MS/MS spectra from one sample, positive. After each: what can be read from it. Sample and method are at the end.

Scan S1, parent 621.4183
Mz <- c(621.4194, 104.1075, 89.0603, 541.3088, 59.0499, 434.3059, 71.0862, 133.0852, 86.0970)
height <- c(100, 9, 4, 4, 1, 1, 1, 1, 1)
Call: The ion is C30H62NaO11+. This ion alone may not settle the call. tR 1537 s.

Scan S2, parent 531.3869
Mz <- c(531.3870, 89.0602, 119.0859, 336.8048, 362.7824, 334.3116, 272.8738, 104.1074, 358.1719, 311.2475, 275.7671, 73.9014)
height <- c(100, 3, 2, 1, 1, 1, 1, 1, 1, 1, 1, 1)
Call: Best ion formula, uncertain: C27H56NaO8+. This scan alone may not settle the call. tR 1539 s.

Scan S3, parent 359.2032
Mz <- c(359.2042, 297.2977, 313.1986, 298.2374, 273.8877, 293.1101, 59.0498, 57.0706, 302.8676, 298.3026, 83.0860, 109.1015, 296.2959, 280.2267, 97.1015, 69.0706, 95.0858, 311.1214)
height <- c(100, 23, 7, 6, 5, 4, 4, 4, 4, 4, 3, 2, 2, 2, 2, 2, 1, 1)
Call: Mass differences fit CH2O2 to 313.1986. Fragments with one fitting formula: 109.1015 C8H13+, 97.1015 C7H13+, 95.0858 C7H11+, 83.0860 C6H11+, 69.0706 C5H9+, 59.0498 C3H7O+, 57.0706 C4H9+. tR 1539 s.

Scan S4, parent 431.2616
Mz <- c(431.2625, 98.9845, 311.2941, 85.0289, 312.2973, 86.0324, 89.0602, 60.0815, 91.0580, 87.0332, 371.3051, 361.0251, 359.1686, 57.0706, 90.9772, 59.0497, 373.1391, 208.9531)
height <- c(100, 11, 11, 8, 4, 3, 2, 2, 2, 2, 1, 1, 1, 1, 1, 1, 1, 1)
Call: Best ion formula, uncertain: C20H40NaO8+. This ion alone may not settle the call. tR 1541 s.

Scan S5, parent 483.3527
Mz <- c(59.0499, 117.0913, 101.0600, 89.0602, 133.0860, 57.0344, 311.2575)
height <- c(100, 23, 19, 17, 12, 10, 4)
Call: [M+H]+ of C24H50O9; probably PPG (8), CC(O)COC(C)COC(C)COC(C)COC(C)COC(C)COC(C)COC(C)CO or a near isomer. Class: Organooxygen compounds. tR 1541 s.
Peak formulas, by exact mass: 57.0344 C3H5O+; 59.0499 C3H7O+; 89.0602 C4H9O2+; 101.0600 C5H9O2+; 117.0913 C6H13O2+; 133.0860 C6H13O3+
Chance of each structure for C24H50O9 [M+H]+: 0.25 PPG (8), CC(O)COC(C)COC(C)COC(C)COC(C)COC(C)COC(C)COC(C)CO; 0.12 CC(O)COC(C)COC(C)COC(C)COCC(C)OCC(C)OCC(C)OCC(C)O; 0.63 something else

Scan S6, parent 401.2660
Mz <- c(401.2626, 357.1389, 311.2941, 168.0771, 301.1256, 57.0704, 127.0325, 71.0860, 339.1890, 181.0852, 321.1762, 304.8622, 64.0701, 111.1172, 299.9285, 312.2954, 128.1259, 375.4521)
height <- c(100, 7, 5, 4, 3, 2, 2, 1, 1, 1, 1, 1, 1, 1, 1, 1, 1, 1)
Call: Fragments with one fitting formula: 168.0771 C7H10N3O2+, 111.1172 C8H15+, 71.0860 C5H11+, 57.0704 C4H9+. tR 1542 s.

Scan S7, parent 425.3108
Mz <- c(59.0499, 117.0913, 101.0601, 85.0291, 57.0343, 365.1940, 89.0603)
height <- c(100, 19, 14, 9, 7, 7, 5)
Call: [M+H]+ of C21H44O8, probably PPG (7), CC(O)COC(C)COC(C)COC(C)COC(C)COC(C)COC(C)CO. Class: Organooxygen compounds. tR 1543 s.
Peak formulas, by exact mass: 57.0343 C3H5O+; 59.0499 C3H7O+; 85.0291 C4H5O2+; 89.0603 C4H9O2+ (piece *COC(C)CO); 101.0601 C5H9O2+; 117.0913 C6H13O2+
Chance of each structure for C21H44O8 [M+H]+: 0.71 PPG (7), CC(O)COC(C)COC(C)COC(C)COC(C)COC(C)COC(C)CO; 0.29 something else

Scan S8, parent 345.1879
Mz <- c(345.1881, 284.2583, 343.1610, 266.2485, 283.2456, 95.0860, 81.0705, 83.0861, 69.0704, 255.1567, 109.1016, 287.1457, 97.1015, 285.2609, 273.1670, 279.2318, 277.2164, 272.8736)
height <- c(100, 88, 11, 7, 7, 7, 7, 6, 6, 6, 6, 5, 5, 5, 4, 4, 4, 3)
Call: Fragments with one fitting formula: 109.1016 C8H13+, 97.1015 C7H13+, 95.0860 C7H11+, 83.0861 C6H11+, 81.0705 C6H9+, 69.0704 C5H9+. tR 1543 s.

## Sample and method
Organism or sample type: Vulcanidas insolatus
Acquired on: Q Exactive
Preparation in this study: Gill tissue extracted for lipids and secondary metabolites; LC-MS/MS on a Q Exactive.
This injection: material: gill tissue
Dataset: Bathymodiolus comp
Accession: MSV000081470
